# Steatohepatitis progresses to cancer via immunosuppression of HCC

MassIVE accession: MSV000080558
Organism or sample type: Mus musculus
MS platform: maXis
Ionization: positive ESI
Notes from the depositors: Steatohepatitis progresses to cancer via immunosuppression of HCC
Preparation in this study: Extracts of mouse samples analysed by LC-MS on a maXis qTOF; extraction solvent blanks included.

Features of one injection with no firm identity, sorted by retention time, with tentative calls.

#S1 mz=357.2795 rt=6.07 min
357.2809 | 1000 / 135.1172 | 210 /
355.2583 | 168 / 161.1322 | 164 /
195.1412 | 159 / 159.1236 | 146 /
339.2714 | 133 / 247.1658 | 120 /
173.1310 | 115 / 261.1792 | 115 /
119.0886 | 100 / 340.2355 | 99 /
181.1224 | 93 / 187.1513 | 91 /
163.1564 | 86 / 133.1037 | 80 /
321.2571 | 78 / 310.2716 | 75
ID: The ion is C24H37O2+.

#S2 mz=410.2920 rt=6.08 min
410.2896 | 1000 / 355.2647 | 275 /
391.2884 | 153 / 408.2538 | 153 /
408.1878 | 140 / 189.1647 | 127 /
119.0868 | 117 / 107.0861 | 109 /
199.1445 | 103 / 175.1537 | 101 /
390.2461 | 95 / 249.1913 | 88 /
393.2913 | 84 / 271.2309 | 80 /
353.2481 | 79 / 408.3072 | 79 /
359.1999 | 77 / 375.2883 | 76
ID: Best ion formula, uncertain: C23H40NO5+. A better scan would help confirm this.

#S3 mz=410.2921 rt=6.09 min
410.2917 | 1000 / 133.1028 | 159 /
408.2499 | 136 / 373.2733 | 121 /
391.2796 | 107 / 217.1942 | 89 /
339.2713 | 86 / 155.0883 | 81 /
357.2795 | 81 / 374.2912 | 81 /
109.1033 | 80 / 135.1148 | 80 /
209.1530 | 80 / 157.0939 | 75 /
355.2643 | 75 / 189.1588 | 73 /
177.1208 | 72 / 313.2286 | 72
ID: Best ion formula, uncertain: C23H40NO5+. A better scan would help confirm this.

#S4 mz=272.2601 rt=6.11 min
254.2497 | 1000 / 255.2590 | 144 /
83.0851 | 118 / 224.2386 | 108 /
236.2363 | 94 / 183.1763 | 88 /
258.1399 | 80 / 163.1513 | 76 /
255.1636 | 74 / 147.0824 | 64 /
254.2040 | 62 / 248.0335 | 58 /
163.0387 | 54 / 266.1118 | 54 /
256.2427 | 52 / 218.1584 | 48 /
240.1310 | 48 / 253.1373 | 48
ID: Likely formula C16H33NO2 ([M+H]+, ion C16H34NO2+). Estimated probability 0.79.
Peak assignments: 83.0851 C6H11+ (loss of C10H23NO2); 183.1763 C12H23O+ (loss of C4H11NO); 224.2386 C15H30N+ (loss of CH4O2); 236.2363 C16H30N+ (loss of 2 H2O); 254.2497 C16H32NO+ (loss of H2O)

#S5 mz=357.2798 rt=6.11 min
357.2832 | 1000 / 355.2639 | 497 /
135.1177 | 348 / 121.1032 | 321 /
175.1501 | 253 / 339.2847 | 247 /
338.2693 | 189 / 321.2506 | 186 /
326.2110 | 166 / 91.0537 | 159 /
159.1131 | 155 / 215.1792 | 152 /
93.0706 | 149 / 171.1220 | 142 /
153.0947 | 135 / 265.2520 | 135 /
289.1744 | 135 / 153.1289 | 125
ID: Best ion formula, uncertain: C24H37O2+.

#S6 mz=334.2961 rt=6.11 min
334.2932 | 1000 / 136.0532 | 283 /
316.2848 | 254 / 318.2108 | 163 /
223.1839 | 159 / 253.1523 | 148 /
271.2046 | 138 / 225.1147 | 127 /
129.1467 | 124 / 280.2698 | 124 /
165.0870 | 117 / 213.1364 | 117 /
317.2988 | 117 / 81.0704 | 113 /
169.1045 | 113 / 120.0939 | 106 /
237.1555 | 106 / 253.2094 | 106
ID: Best ion formula, uncertain: C18H40NO4+. A better scan would help confirm this.

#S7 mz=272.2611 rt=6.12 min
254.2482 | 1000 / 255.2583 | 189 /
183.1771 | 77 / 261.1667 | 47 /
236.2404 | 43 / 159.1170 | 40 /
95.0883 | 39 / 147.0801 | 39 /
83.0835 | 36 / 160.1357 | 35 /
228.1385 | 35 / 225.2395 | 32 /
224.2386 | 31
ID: Best ion formula, uncertain: C16H34NO2+. Estimated probability 0.79.
Peak assignments: 183.1771 C12H23O+ (loss of C4H11NO); 236.2404 C16H30N+ (loss of 2 H2O); 254.2482 C16H32NO+ (loss of H2O)

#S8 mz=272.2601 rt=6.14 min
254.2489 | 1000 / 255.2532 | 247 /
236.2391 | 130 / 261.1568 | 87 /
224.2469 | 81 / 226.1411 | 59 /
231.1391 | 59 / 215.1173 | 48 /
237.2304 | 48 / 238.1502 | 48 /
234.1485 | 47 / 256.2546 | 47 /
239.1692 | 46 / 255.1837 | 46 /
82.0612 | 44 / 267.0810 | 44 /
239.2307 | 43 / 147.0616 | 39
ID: Best ion formula, uncertain: C16H34NO2+. Estimated probability 0.78.
Peak assignments: 236.2391 C16H30N+ (loss of 2 H2O); 254.2489 C16H32NO+ (loss of H2O)

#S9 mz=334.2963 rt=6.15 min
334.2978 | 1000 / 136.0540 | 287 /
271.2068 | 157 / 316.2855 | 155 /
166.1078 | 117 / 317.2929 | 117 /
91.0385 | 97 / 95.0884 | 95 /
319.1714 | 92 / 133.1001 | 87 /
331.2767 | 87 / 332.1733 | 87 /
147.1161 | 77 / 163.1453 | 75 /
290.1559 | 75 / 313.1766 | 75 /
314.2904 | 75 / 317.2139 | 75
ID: Best ion formula, uncertain: C18H40NO4+. A better scan would help confirm this.

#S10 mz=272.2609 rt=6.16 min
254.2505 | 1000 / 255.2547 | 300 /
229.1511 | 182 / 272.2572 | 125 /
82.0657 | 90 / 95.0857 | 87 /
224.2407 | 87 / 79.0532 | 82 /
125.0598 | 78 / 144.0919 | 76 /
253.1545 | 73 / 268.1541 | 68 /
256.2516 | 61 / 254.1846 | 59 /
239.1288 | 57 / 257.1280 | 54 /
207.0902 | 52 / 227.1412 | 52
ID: Best ion formula, uncertain: C16H34NO2+. Estimated probability 0.55.
Peak assignments: 79.0532 C6H7+ (loss of C10H27NO2); 82.0657 C5H8N+ (loss of C11H26O2); 95.0857 C7H11+ (loss of C9H23NO2); 224.2407 C15H30N+ (loss of CH4O2); 254.2505 C16H32NO+ (loss of H2O); 272.2572 precursor

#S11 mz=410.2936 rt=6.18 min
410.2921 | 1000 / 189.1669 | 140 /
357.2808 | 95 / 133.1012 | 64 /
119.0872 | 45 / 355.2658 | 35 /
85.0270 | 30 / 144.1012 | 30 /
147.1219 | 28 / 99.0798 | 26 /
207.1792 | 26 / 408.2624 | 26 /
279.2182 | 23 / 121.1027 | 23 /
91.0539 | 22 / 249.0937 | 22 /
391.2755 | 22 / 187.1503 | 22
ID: Best ion formula, uncertain: C23H40NO5+. A better scan would help confirm this. Estimated probability 0.80.
Peak assignments: 85.0270 C4H5O2+; 91.0539 C7H7+; 99.0798 C6H11O+; 119.0872 C9H11+; 121.1027 C9H13+; 133.1012 C10H13+; 144.1012 C7H14NO2+; 187.1503 C14H19+; 189.1669 C14H21+; 279.2182 C14H31O5+ (loss of C9H9N); 410.2921 precursor

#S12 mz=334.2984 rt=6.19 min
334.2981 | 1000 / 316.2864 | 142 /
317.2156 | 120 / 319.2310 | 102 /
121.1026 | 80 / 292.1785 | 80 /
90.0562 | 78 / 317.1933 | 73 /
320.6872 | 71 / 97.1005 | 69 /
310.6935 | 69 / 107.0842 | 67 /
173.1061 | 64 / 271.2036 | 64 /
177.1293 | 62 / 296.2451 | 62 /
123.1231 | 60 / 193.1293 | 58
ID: Best ion formula, uncertain: C18H40NO4+. A better scan would help confirm this.

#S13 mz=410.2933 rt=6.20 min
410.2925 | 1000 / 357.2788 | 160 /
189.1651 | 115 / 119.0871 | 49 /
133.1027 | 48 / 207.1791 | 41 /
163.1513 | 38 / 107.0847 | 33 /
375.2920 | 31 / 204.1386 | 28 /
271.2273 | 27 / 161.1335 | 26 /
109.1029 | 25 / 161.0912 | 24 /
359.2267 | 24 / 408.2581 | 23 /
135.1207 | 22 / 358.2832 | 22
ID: Best ion formula, uncertain: C23H40NO5+. A better scan would help confirm this.

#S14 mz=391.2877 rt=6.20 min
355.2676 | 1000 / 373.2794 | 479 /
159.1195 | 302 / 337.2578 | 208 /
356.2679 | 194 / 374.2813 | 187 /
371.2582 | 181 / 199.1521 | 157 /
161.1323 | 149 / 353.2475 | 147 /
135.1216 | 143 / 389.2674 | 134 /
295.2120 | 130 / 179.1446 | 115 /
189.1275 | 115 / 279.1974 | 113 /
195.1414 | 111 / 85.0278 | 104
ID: Best ion formula, uncertain: C24H39O4+. Likely class: Steroids and steroid derivatives. Estimated probability 0.82.
Peak assignments: 85.0278 C4H5O2+; 159.1195 C12H15+; 161.1323 C12H17+; 179.1446 C12H19O+; 189.1275 C13H17O+; 279.1974 C17H27O3+ (loss of C7H12O); 337.2578 C24H33O+ (loss of 3 H2O); 355.2676 C24H35O2+ (loss of 2 H2O); 373.2794 C24H37O3+ (loss of H2O)

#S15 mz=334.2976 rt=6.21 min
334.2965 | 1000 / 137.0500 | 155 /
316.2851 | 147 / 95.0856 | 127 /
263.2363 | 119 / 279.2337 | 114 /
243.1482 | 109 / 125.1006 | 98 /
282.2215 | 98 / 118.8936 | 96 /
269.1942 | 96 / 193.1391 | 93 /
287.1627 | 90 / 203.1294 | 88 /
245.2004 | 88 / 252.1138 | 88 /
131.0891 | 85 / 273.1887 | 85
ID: Best ion formula, uncertain: C18H40NO4+. A better scan would help confirm this.

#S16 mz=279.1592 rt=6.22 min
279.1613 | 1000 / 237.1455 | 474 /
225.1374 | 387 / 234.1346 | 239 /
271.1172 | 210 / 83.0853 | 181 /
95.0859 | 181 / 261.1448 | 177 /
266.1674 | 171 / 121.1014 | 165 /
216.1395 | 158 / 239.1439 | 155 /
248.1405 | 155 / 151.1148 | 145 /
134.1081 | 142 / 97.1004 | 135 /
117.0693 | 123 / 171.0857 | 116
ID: Best ion formula, uncertain: C14H24NaO4+. Another ion of the same compound would help confirm this.

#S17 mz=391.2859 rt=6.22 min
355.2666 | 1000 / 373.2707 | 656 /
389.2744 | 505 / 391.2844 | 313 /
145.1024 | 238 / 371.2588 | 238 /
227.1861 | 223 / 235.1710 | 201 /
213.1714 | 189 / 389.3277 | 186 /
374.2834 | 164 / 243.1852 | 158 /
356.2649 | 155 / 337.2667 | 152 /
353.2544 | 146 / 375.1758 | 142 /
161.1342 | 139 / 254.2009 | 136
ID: Best ion formula, uncertain: C24H39O4+.

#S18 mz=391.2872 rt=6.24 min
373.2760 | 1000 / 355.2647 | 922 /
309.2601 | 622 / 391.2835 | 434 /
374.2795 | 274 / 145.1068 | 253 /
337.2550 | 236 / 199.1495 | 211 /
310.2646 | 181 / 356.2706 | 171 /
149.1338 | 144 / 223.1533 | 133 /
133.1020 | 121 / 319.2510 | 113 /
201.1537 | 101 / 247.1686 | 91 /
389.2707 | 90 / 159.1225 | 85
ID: [M+H]+ of C24H38O4; probably 12-Ketolithocholic acid, CC(CCC(=O)O)C1CCC2C3CCC4CC(O)CCC4(C)C3CC(=O)C12C or a near isomer. Estimated probability 0.78.
Chance of each structure for C24H38O4 [M+H]+: 48% 12-Ketolithocholic acid, CC(CCC(=O)O)C1CCC2C3CCC4CC(O)CCC4(C)C3CC(=O)C12C; 7% CC(CCC(=O)O)C1CCC2C3CCC4CCCCC4(C)C3C(=O)C(O)C12C; 4% 3beta-Hydroxy-11-oxo-5beta-cholan-24-oic Acid, CC(CCC(=O)O)C1CCC2C3CCC4CC(O)CCC4(C)C3C(=O)CC12C; 4% 3a,7k-chenodeoxy-cholic-acid, CC(CCC(=O)O)C1CCC2C3C(=O)CC4CC(O)CCC4(C)C3CCC12C; 4% 7beta-Hydroxy-12-oxo-5beta-cholan-24-oic Acid, CC(CCC(=O)O)C1CCC2C3C(O)CC4CCCCC4(C)C3CC(=O)C12C; 33% something else
Peak assignments: 133.1020 C10H13+; 149.1338 C11H17+; 199.1495 C15H19+ (loss of C9H20O4); 247.1686 C16H23O2+ (loss of C8H16O2); 309.2601 C23H33+ (loss of CH6O4); 337.2550 C24H33O+ (loss of 3 H2O); 355.2647 C24H35O2+ (loss of 2 H2O); 373.2760 C24H37O3+ (loss of H2O); 391.2835 precursor

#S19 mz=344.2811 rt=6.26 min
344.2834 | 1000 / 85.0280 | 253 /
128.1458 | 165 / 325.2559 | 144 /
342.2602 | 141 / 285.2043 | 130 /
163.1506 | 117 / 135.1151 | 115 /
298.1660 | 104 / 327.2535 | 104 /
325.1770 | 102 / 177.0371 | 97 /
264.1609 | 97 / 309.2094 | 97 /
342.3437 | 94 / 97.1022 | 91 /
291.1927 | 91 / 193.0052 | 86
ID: The ion is C19H38NO4+. A better scan would help confirm this.

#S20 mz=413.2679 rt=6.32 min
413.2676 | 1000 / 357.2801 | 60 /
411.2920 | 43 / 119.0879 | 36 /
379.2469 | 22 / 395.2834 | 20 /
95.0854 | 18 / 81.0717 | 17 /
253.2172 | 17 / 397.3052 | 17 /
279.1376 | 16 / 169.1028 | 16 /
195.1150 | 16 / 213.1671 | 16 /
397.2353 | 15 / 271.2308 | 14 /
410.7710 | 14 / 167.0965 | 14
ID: The ion is C24H38NaO4+. Another ion of the same compound would help confirm this.

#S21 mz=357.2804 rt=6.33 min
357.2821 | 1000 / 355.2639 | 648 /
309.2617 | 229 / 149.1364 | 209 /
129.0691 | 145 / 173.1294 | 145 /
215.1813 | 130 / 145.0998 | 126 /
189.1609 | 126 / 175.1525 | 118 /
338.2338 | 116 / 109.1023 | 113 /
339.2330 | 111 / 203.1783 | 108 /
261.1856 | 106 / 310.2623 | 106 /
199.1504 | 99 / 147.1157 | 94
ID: The ion is C24H37O2+. A better scan would help confirm this.

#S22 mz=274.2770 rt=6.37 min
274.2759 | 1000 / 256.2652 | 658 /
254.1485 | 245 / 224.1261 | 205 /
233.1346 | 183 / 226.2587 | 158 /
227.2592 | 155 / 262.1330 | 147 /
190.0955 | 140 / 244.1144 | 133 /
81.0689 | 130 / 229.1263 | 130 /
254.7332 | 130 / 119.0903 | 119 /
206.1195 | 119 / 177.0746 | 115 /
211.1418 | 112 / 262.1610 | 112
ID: The ion is C16H36NO2+. A better scan would help confirm this. Some main peaks are unassigned, so the spectrum may be mixed.

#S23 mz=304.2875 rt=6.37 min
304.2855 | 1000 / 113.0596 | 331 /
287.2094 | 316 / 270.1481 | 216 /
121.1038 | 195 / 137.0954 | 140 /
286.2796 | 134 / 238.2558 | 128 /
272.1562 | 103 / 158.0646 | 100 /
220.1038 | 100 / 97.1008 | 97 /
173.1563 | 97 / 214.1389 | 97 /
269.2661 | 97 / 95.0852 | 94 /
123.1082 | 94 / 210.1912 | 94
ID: Best ion formula, uncertain: C17H38NO3+. A better scan would help confirm this.

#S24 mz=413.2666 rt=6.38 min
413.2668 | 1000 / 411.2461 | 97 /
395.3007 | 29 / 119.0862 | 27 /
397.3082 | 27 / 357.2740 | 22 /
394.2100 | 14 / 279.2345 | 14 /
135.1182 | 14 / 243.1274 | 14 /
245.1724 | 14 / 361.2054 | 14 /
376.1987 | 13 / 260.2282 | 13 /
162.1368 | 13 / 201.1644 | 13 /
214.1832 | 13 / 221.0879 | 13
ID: Best ion formula, uncertain: C24H38NaO4+.

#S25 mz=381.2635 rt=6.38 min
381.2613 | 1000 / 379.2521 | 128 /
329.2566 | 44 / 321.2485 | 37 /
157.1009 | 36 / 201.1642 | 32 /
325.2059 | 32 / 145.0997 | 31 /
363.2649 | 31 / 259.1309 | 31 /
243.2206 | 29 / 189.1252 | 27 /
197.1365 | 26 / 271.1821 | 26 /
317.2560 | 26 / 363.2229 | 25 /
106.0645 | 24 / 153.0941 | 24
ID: Best ion formula, uncertain: C22H37O5+. A better scan would help confirm this.
